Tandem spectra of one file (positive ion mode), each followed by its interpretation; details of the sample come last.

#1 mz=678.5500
(55.0544 19) = C4H7+
(67.0541 67) = C5H7+
(69.0698 27) = C5H9+
(71.0490 11) = C4H7O+
(79.0541 24) = C6H7+
(81.0697 89) = C6H9+
(83.0855 18) = C6H11+
(91.0541 12) = C7H7+
(93.0698 31) = C7H9+
(95.0854 90) = C7H11+
(97.1010 17) = C7H13+
(107.0853 20) = C8H11+
(109.1011 56) = C8H13+
(119.0855 14) = C9H11+
(121.1010 28)
(123.1168 31) = C9H15+
(135.1165 12) = C10H15+
(261.2217 25) = C18H29O+
(279.2313 100) = C18H31O2+
(297.2416 71) = C18H33O3+
(311.2579 16) = C19H35O3+
(329.2679 33) = C19H37O4+
What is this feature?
C37H76NO9+; most likely C37H72O9 as [M+NH4]+. No structure assigned. Class: Fatty Acyls. Estimated probability 0.89. RT 6.7 min.

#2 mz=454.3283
(57.0701 3)
(60.0809 12) = C3H10N+
(67.0540 3)
(81.0699 6) = C6H9+
(86.0962 26) = C5H12N+
(95.0858 3)
(104.1068 100) = C5H14NO+
(107.0852 2)
(123.0437 13) = C7H7O2+
(124.9998 16) = C2H6O4P+
(163.0427 2)
(179.9893 2)
(184.0725 14) = C5H15NO4P+
(282.2785 9) = C18H36NO+
(300.8174 2)
(318.9027 2)
(401.3369 3)
(413.2646 13)
(454.3273 34) = C22H49NO6P+ precursor
What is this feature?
Likely the lipid LPC O-14:0 (C22H48NO6P, [M+H]+). Estimated probability 0.78. RT 6.7 min.

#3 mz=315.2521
(55.0544 25) = C4H7+
(67.0542 54) = C5H7+
(69.0698 37) = C5H9+
(71.0490 9) = C4H7O+
(79.0541 21) = C6H7+
(81.0697 86) = C6H9+
(83.0854 14) = C6H11+
(93.0698 30) = C7H9+
(95.0853 71) = C7H11+
(97.0646 10) = C6H9O+
(97.1010 16) = C7H13+
(105.0697 12) = C8H9+
(107.0852 16) = C8H11+
(109.1010 36) = C8H13+
(121.1009 26)
(123.1166 19) = C9H15+
(135.1166 11) = C10H15+
(139.1118 13) = C9H15O+
(203.1269 14) = C10H19O4+
(261.2201 23) = C18H29O+ (loss of 3 H2O)
(279.2313 100) = C18H31O2+ (loss of 2 H2O)
(297.2419 23) = C18H33O3+ (loss of H2O)
What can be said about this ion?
Tentatively the lipid FA 18:1;O2 (C18H34O4, [M+H]+). Estimated probability 0.55. RT 6.8 min.

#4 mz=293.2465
(55.0180 24) = C3H3O+
(55.0544 27) = C4H7+
(67.0542 89) = C5H7+
(69.0698 17) = C5H9+
(79.0541 21) = C6H7+
(81.0697 100) = C6H9+
(83.0853 14) = C6H11+
(93.0698 21) = C7H9+
(95.0490 12) = C6H7O+
(95.0854 83) = C7H11+
(105.0697 10) = C8H9+
(107.0853 13) = C8H11+
(109.1010 36) = C8H13+
(119.0854 11) = C9H11+
(121.1010 14)
(123.1166 15) = C9H15+
(125.0959 29) = C8H13O+
(147.1165 11) = C11H15+
(243.2102 10) = C18H27+ (loss of CH6O2)
(261.2203 13) = C18H29O+ (loss of CH4O)
(275.1999 14)
(293.2473 19) = C19H33O2+ precursor
What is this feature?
Tentatively the lipid FA 18:3 methyl ester (C19H32O2, [M+H]+). Estimated probability 0.58. RT 6.8 min.

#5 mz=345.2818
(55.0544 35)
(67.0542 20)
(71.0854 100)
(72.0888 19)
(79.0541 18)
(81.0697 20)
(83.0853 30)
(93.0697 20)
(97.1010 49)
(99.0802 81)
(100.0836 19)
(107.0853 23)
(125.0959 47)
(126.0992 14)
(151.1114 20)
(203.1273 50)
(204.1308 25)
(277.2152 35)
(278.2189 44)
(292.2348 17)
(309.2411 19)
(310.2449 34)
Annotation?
C19H38NO4+; most likely C19H34O4 as [M+NH4]+. No structure assigned. What was isolated is the M+1 isotope of that ion. Estimated probability 0.78. RT 6.8 min.

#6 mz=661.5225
(55.0544 15) = C4H7+
(67.0542 50) = C5H7+
(69.0698 24) = C5H9+
(79.0541 16) = C6H7+
(81.0698 71) = C6H9+
(83.0853 11) = C6H11+
(93.0698 23) = C7H9+
(95.0854 62) = C7H11+
(107.0854 16) = C8H11+
(109.1010 36) = C8H13+
(121.1010 17)
(123.1165 16) = C9H15+
(133.1011 8) = C10H13+
(135.1168 13) = C10H15+
(147.1167 8) = C11H15+
(161.1324 10) = C12H17+
(243.2105 9) = C18H27+
(261.2205 24) = C18H29O+
(279.2313 100) = C18H31O2+
(297.2418 64) = C18H33O3+
(311.2576 14) = C19H35O3+
(329.2682 18) = C19H37O4+
Best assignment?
Tentative composition C37H73O9+. This ion alone may not settle the call. Estimated probability 0.82. RT 6.8 min.

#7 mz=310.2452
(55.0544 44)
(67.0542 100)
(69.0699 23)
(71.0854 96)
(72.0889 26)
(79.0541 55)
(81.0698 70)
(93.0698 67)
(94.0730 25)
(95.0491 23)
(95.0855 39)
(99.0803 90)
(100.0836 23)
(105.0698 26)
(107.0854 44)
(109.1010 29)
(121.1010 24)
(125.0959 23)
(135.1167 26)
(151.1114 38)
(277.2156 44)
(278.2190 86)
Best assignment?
Tentatively the lipid FA 18:3;O methyl ester (C19H32O3, [M+H]+). What was isolated is the M+1 isotope of that ion. Estimated probability 0.53. RT 6.8 min.

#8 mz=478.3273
(55.0544 4)
(56.0496 3)
(57.0336 4) = C3H5O+
(58.0652 3)
(60.0809 21) = C3H10N+
(62.0600 3)
(67.0541 8) = C5H7+
(69.0697 4) = C5H9+
(71.0728 12)
(81.0698 8) = C6H9+
(86.0962 86) = C5H12N+
(93.0697 4) = C7H9+
(95.0852 6) = C7H11+
(98.9839 10) = H4O4P+
(104.1068 96) = C5H14NO+
(124.9996 52) = C2H6O4P+
(149.0958 3)
(181.0260 14) = C5H10O5P+
(184.0731 40) = C5H15NO4P+
(240.0992 7) = C8H19NO5P+
(337.2721 14) = C21H37O3+
(478.3283 100) = C24H49NO6P+ precursor
Which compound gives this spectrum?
Tentatively the lipid LPC O-16:2 (C24H48NO6P, [M+H]+). Estimated probability 0.51. RT 6.9 min.

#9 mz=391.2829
(67.0542 20) = C5H7+
(81.0698 24) = C6H9+
(93.0696 20) = C7H9+
(95.0853 25) = C7H11+
(105.0697 17) = C8H9+
(107.0855 29) = C8H11+
(109.1011 16) = C8H13+
(119.0850 19) = C9H11+
(121.1009 16)
(131.0854 14) = C10H11+
(133.1007 14) = C10H13+
(145.1010 71) = C11H13+
(147.1168 19) = C11H15+
(149.1321 23) = C11H17+
(159.1163 19) = C12H15+
(199.1478 16) = C15H19+
(201.1638 14) = C15H21+
(215.1789 16) = C16H23+
(309.2568 100) = C23H33+ (loss of CH6O4)
(337.2512 19) = C24H33O+ (loss of 3 H2O)
(355.2623 88) = C24H35O2+ (loss of 2 H2O)
(373.2722 69) = C24H37O3+ (loss of H2O)
Identity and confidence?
C24H39O4+; most likely C24H38O4 as [M+H]+. No structure assigned. Estimated probability 0.93. RT 6.9 min.
Ranked candidates for C24H38O4 [M+H]+: Apocholic acid, CC(CCC(=O)O)C1CCC2=C3CCC4CC(O)CCC4(C)C3CC(O)C21C (30%); CC(CCC(=O)O)C1CCC2C3CCC4CCCCC4(C)C3C(=O)C(O)C12C (8%); 3beta-Hydroxy-11-oxo-5beta-cholan-24-oic Acid, CC(CCC(=O)O)C1CCC2C3CCC4CC(O)CCC4(C)C3C(=O)CC12C (6%); 3a,7k-chenodeoxy-cholic-acid, CC(CCC(=O)O)C1CCC2C3C(=O)CC4CC(O)CCC4(C)C3CCC12C (4%); not listed (52%)

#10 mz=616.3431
(62.0601 19) = C2H8NO+
(81.0331 8) = C5H5O+
(86.0599 13) = C4H8NO+
(91.0831 4)
(98.9839 17) = H4O4P+
(109.0283 16) = C6H5O2+
(120.9115 4)
(127.0384 6) = C6H7O3+
(162.0551 8) = C9H8NO2+
(170.0807 4) = C8H12NO3+
(207.0044 13) = C6H8O6P+
(225.0168 7)
(243.0263 10) = C6H12O8P+
(268.0577 8) = C8H15NO7P+
(286.0682 100) = C8H17NO8P+
(293.2341 4)
(313.2729 8) = C19H37O3+
(582.6985 5)
Identity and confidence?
C27H55NO12P+; most likely C27H54NO12P as [M+H]+. No structure assigned. Estimated probability 0.85. RT 6.9 min.
Ranked candidates for C27H54NO12P [M+H]+: CCCCCCCCCCCCCCCC(=O)OCC(O)COC1OC(COP(=O)(O)OCCN)C(O)C(O)C1O (in silico) (17%); not listed (83%)

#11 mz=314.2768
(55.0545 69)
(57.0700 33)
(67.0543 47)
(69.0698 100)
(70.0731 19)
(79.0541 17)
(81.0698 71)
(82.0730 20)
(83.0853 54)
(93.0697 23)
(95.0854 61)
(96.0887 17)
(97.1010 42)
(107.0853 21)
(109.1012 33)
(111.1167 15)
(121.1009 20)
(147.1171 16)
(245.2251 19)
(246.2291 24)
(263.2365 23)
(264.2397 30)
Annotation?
C19H37O3+; most likely C19H36O3 as [M+H]+. No structure assigned. Class: Fatty Acyls. What was isolated is the M+1 isotope of that ion. Estimated probability 0.92. RT 7.0 min.

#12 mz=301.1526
(55.0543 5) = C4H7+
(62.0599 4) = C2H8NO+
(67.0541 7) = C5H7+
(81.0697 7) = C6H9+
(93.0695 4) = C7H9+
(95.0853 7) = C7H11+
(109.1010 5) = C8H13+
(119.0853 4) = C9H11+
(199.1221 5) = C13H15N2+
(213.1012 4) = C13H13N2O+ (loss of C4H8O2)
(213.1383 5) = C14H17N2+ (loss of C3H4O3)
(214.1460 5) = C14H18N2+•
(227.1174 6) = C14H15N2O+ (loss of C3H6O2)
(233.1901 4)
(241.1331 7) = C15H17N2O+ (loss of C2H4O2)
(242.1399 6)
(251.2008 11)
(259.1440 5) = C15H19N2O2+ (loss of C2H2O)
(273.1596 19) = C16H21N2O2+ (loss of CO)
(282.2781 4)
(283.2458 4)
(301.1541 100) = C17H21N2O3+ precursor
Annotation?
Tentative composition C17H21N2O3+. A better scan would help confirm this. Estimated probability 0.74. RT 7.0 min.

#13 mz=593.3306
(108.0805 3)
(120.0806 3)
(122.0962 2)
(138.0913 3)
(167.0942 2)
(180.1016 53) = C10H14NO2+
(181.1054 3)
(227.1167 3)
(241.1326 4) = C15H17N2O+
(242.1409 4)
(259.1432 3)
(273.1590 11) = C16H21N2O2+
(299.1384 6) = C17H19N2O3+
(300.1414 3)
(301.1540 100) = C17H21N2O3+
(302.1571 7)
(303.1659 2)
(305.1854 4)
(466.2321 4) = C26H32N3O5+
(467.2381 8)
(468.2431 3)
(593.3270 6) = C33H45N4O6+ precursor
Which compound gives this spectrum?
C33H45N4O6+; most likely C33H44N4O6 as [M+H]+. No structure assigned. Class: Tetrapyrroles and derivatives. Estimated probability 0.86. RT 7.0 min.
Ranked candidates for C33H44N4O6 [M+H]+: Urobilinogen, CCC1=C(C)C(Cc2[nH]c(Cc3[nH]c(CC4NC(=O)C(C)=C4CC)c(C)c3CCC(=O)O)c(CCC(=O)O)c2C)NC1=O (30%); not listed (70%)

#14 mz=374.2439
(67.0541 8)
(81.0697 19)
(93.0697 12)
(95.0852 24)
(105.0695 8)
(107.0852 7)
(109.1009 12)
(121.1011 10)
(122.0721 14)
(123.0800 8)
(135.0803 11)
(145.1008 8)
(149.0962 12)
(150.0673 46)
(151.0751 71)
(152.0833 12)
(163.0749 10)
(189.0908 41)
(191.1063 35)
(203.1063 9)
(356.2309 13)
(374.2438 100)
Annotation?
Fragments with one fitting formula: 149.0962 C10H13O+, 145.1008 C11H13+, 135.0803 C9H11O+, 123.0800 C8H11O+, 109.1009 C8H13+, 107.0852 C8H11+, 105.0695 C8H9+, 95.0852 C7H11+, 93.0697 C7H9+, 81.0697 C6H9+, 67.0541 C5H7+. Formula: undetermined. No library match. RT 7.0 min.

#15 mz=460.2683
(69.0335 6) = C4H5O+
(93.0698 2)
(107.0854 14) = C8H11+
(119.0854 100) = C9H11+
(133.0650 2)
(135.0803 21) = C9H11O+
(151.0756 3)
(281.1378 4) = C15H21O5+
(415.2109 8) = C24H31O6+ (loss of C2H7N)
Identity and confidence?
C26H38NO6+; most likely C26H34O6 as [M+NH4]+. No structure assigned. A better scan would help confirm this. Estimated probability 0.76. RT 7.1 min.

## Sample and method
Source: Mus musculus
Instrument: Q Exactive
Study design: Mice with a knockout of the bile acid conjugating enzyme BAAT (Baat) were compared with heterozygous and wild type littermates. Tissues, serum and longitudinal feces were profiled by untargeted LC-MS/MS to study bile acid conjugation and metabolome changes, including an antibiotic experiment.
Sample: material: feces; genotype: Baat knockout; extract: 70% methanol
Dataset: BAAT knockout mouse metabolome
MassIVE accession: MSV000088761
